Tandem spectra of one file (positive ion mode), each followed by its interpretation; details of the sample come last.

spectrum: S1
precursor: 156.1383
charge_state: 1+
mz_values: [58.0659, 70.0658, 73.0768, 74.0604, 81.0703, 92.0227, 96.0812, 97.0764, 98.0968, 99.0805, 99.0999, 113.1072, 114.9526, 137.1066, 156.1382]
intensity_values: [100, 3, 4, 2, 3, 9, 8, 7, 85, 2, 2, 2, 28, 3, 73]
annotation: ["C3H8N+", null, null, null, null, null, "C6H10N+", null, "C6H12N+", null, null, null, null, null, "C9H18NO+ (precursor)"]
Assignment: [M+H]+ of C9H17NO; best candidate, uncertain: Triacetonamine, CC1(C)CC(=O)CC(C)(C)N1. (p = 0.66). Elutes at 5.8 min.
Ranked candidates for C9H17NO [M+H]+: Triacetonamine, CC1(C)CC(=O)CC(C)(C)N1 66%; not listed 34%

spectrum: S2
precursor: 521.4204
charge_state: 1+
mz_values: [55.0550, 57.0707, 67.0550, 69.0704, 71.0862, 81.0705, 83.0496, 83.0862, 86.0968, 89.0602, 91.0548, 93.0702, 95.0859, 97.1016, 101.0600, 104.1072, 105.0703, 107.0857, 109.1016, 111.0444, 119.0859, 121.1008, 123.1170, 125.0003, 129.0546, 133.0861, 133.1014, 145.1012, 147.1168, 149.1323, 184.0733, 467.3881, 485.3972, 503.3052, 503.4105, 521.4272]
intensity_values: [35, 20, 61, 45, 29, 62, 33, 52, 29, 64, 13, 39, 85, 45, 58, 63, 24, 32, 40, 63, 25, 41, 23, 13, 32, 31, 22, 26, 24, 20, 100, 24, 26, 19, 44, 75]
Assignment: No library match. No formula scored well. Precursor loses H2O to 503.4105. Low-mass fragments fit 149.1323 C11H17+, 147.1168 C11H15+, 145.1012 C11H13+, 133.1014 C10H13+, 133.0861 C6H13O3+, 129.0546 C6H9O3+, 123.1170 C9H15+, 119.0859 C9H11+, 111.0444 C6H7O2+, 109.1016 C8H13+, 107.0857 C8H11+, 105.0703 C8H9+, 104.1072 C5H14NO+, 101.0600 C5H9O2+, 97.1016 C7H13+, 95.0859 C7H11+, 93.0702 C7H9+, 91.0548 C7H7+, 89.0602 C4H9O2+, 86.0968 C5H12N+, 83.0862 C6H11+, 83.0496 C5H7O+, 81.0705 C6H9+, 71.0862 C5H11+, 69.0704 C5H9+, 67.0550 C5H7+. Possible markers: 133.0861 (polyethylene glycol unit), 104.1072 (choline), 89.0602 (polyethylene glycol unit). Elutes at 5.8 min.

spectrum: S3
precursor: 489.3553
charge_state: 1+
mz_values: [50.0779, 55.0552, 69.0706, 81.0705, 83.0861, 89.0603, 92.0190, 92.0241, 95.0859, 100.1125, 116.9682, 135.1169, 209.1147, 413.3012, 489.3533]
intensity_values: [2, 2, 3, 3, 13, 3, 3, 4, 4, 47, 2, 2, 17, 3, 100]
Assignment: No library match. No formula scored well. Low-mass fragments fit 100.1125 C6H14N+, 95.0859 C7H11+, 92.0241 C4H2N3+, 89.0603 C4H9O2+, 83.0861 C6H11+, 81.0705 C6H9+, 69.0706 C5H9+. Elutes at 5.8 min.

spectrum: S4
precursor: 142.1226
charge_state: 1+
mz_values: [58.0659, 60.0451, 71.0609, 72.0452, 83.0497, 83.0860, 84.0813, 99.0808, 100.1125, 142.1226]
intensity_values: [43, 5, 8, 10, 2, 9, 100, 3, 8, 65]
annotation: ["C3H8N+", "C2H6NO+", null, "C3H6NO+", null, "C6H11+", "C5H10N+", null, "C6H14N+", "C8H16NO+ (precursor)"]
Assignment: C8H16NO+; most likely C8H15NO as [M+H]+. No structure assigned. (p = 0.72). Elutes at 5.8 min.

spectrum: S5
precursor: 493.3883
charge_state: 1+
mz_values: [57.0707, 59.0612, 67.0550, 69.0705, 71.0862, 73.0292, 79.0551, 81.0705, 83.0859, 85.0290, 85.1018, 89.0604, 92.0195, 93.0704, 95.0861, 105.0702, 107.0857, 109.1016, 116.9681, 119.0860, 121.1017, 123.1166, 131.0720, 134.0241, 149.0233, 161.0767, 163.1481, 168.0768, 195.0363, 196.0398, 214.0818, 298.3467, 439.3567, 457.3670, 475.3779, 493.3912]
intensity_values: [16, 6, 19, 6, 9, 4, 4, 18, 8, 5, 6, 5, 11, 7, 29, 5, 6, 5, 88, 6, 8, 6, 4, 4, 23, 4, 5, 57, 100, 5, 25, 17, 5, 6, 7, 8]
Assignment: C30H53O5+; most likely C30H52O5 as [M+H]+. No structure assigned. Elutes at 5.9 min.

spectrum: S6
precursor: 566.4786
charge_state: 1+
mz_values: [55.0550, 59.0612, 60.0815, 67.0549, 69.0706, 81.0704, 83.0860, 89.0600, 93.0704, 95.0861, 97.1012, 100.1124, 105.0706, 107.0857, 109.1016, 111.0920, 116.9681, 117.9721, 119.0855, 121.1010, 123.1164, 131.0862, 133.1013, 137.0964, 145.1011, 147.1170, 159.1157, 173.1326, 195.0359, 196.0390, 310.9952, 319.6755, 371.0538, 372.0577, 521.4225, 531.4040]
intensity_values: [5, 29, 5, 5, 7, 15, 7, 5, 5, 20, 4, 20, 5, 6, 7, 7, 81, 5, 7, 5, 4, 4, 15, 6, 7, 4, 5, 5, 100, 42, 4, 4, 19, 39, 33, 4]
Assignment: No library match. No formula scored well. Precursor loses C2H7N to 521.4225. Low-mass fragments fit 145.1011 C11H13+, 137.0964 C9H13O+, 133.1013 C10H13+, 119.0855 C9H11+, 111.0920 C6H11N2+, 109.1016 C8H13+, 107.0857 C8H11+, 100.1124 C6H14N+, 95.0861 C7H11+, 93.0704 C7H9+, 89.0600 C4H9O2+, 83.0860 C6H11+, 81.0704 C6H9+, 69.0706 C5H9+, 67.0549 C5H7+. Elutes at 6.0 min.

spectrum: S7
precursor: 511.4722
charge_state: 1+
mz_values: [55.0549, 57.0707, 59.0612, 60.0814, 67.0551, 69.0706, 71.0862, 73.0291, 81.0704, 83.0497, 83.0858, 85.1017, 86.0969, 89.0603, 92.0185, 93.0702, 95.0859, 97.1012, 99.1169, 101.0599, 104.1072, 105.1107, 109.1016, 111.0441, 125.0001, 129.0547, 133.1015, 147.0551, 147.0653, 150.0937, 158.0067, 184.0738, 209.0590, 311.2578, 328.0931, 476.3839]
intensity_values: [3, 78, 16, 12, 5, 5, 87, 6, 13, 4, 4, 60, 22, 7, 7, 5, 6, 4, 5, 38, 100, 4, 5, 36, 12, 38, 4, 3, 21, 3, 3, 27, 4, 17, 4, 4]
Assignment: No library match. No formula scored well. Low-mass fragments fit 129.0547 C6H9O3+, 111.0441 C6H7O2+, 104.1072 C5H14NO+, 101.0599 C5H9O2+, 95.0859 C7H11+, 89.0603 C4H9O2+, 86.0969 C5H12N+, 85.1017 C6H13+, 81.0704 C6H9+, 73.0291 C3H5O2+, 71.0862 C5H11+, 69.0706 C5H9+, 60.0814 C3H10N+. Possible markers: 104.1072 (choline). Elutes at 5.9 min.

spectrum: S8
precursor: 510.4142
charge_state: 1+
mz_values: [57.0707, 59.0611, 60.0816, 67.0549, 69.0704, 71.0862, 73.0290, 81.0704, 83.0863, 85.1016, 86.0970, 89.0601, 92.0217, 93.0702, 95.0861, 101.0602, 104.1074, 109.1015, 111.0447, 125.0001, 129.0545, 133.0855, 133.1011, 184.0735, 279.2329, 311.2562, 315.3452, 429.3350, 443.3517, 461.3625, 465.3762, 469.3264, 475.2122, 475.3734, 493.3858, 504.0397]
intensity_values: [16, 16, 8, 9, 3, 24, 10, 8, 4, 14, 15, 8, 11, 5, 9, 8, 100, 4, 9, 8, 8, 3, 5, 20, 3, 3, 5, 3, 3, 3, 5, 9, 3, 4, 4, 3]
annotation: ["C4H9+", null, null, "C5H7+", null, "C5H11+", "C3H5O2+", "C6H9+", null, "C6H13+", null, null, null, "C7H9+", "C7H11+", "C5H9O2+", null, null, "C6H7O2+", null, "C6H9O3+", null, "C10H13+", "C9H12O4+•", null, null, null, null, null, null, null, null, null, null, null, null]
Assignment: Best ion formula, uncertain: C30H56NO5+. This ion alone may not settle the call. (p = 0.72). Elutes at 5.9 min.

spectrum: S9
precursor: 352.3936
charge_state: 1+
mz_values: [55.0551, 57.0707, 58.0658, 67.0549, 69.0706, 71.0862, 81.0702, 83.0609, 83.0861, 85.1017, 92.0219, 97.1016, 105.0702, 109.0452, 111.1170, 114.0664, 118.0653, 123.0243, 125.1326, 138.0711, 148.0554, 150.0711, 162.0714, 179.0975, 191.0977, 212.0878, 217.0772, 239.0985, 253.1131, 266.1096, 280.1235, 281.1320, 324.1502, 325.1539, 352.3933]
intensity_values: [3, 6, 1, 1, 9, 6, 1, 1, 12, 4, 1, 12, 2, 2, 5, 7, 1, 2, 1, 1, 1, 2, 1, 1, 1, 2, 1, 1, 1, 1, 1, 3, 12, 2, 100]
annotation: ["C4H7+", "C4H9+", "C3H8N+", "C5H7+", "C5H9+", "C5H11+", "C6H9+", null, "C6H11+", "C6H13+", null, "C7H13+", null, null, "C8H15+", null, null, null, "C9H17+", null, null, null, null, null, null, null, null, null, null, null, null, null, null, null, "C24H50N+ (precursor)"]
Assignment: Best ion formula, uncertain: C24H50N+. (p = 0.61). Elutes at 5.8 min.

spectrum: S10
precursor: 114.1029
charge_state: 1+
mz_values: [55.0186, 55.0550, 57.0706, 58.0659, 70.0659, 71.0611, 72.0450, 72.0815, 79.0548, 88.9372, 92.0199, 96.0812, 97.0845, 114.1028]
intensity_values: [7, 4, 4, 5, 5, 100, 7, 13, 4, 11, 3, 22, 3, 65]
annotation: [null, null, "C4H9+", "C3H8N+", "C4H8N+", "C3H7N2+", null, "C4H10N+", null, null, null, null, null, "C5H12N3+ (precursor)"]
Assignment: C5H12N3+; most likely C5H11N3 as [M+H]+. No structure assigned. (p = 0.73). Elutes at 5.9 min.

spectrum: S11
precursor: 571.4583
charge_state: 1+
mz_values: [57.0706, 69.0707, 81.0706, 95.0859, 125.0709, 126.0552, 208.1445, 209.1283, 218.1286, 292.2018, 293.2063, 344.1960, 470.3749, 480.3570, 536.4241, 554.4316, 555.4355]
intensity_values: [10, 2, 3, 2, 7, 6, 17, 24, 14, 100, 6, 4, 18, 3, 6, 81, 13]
annotation: ["C4H9+", null, null, null, "C6H9N2O+", "C6H8NO2+", "C11H18N3O+", "C11H17N2O2+", "C12H16N3O+", "C16H26N3O2+", null, null, "C29H48N3O2+", null, "C34H54N3O2+", "C34H56N3O3+", null]
Assignment: Best ion formula, uncertain: C34H59N4O3+. (p = 0.57). Elutes at 5.9 min.

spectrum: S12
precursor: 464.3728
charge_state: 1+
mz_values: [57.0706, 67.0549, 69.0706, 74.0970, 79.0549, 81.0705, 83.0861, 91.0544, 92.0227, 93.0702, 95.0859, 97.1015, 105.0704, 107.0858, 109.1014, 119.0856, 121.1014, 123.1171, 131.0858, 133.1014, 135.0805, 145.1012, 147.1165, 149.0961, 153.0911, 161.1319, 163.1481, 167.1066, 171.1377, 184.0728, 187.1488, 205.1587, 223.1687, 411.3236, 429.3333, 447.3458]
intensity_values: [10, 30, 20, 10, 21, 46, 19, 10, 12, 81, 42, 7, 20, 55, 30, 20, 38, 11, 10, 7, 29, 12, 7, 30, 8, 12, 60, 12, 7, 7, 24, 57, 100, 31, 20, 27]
annotation: ["C4H9+", "C5H7+", "C5H9+", "C4H12N+", "C6H7+", "C6H9+", "C6H11+", "C7H7+", null, "C7H9+", "C7H11+", "C7H13+", "C8H9+", "C8H11+", "C8H13+", "C9H11+", "C9H13+", "C9H15+", "C10H11+", "C10H13+", "C9H11O+", "C11H13+", "C11H15+", "C10H13O+", "C9H13O2+", null, "C12H19+", "C10H15O2+", "C10H19O2+", null, "C14H19+", "C14H21O+", null, null, null, null]
Assignment: Best ion formula, uncertain: C28H50NO4+. (p = 0.50). Elutes at 5.8 min.

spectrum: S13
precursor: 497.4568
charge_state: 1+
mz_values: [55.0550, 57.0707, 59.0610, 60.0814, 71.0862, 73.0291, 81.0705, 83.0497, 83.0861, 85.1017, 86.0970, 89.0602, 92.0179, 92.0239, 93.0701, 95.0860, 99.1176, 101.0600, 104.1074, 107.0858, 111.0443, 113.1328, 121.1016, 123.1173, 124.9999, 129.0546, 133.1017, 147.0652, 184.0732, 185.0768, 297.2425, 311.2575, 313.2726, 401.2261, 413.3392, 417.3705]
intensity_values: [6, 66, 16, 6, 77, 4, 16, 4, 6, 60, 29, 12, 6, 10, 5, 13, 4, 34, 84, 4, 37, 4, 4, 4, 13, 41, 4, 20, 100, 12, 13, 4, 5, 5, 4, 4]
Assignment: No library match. No formula scored well. Low-mass fragments fit 129.0546 C6H9O3+, 111.0443 C6H7O2+, 104.1074 C5H14NO+, 101.0600 C5H9O2+, 95.0860 C7H11+, 89.0602 C4H9O2+, 86.0970 C5H12N+, 85.1017 C6H13+, 83.0861 C6H11+, 81.0705 C6H9+, 71.0862 C5H11+, 60.0814 C3H10N+, 59.0610 C2H7N2+. Possible markers: 104.1074 (choline). Elutes at 6.0 min.

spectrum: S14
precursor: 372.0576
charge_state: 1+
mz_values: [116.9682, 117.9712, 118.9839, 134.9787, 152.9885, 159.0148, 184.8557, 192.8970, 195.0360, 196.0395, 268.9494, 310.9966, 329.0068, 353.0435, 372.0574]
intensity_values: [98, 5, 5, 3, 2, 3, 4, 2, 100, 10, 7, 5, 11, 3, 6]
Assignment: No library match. No formula scored well. Elutes at 5.8 min.

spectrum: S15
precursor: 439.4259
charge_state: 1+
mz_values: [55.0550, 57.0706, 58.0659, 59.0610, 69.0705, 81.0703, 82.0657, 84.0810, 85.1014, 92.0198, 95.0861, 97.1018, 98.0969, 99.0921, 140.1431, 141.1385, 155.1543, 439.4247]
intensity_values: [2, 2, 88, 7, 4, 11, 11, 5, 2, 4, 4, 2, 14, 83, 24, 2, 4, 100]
annotation: [null, null, "C3H8N+", "C2H7N2+", "C5H9+", "C6H9+", "C5H8N+", "C5H10N+", null, null, "C7H11+", null, "C6H12N+", "C5H11N2+", "C9H18N+", null, "C9H19N2+", "C27H55N2O2+ (precursor)"]
Assignment: Best ion formula, uncertain: C27H55N2O2+. (p = 0.67). Elutes at 5.9 min.

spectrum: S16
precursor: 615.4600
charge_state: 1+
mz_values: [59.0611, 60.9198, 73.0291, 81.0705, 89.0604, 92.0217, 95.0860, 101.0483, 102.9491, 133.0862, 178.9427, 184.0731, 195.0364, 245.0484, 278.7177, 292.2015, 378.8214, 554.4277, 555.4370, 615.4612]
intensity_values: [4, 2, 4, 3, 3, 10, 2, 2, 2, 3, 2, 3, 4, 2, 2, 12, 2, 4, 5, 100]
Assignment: Best ion formula, uncertain: C36H64NaO6+. Elutes at 5.9 min.

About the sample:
Organism: Homo sapiens
Acquired on: Q-Exactive MS
Study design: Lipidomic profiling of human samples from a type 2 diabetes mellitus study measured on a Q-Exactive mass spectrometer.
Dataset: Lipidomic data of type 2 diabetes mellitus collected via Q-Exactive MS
Tags: metabolomics
Repository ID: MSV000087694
